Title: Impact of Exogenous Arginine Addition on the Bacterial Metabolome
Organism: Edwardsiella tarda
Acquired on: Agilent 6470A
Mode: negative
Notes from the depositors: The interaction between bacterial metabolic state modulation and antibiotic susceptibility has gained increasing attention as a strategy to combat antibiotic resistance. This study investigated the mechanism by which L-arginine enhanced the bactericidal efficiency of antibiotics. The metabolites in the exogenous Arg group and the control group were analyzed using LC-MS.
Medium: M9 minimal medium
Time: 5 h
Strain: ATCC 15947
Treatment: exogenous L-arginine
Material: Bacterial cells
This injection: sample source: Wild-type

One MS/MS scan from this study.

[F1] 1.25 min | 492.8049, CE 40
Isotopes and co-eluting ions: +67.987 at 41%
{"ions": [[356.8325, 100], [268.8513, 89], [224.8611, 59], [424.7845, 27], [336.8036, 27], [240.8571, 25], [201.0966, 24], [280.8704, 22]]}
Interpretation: Reads as inorganic or metal-containing ion.
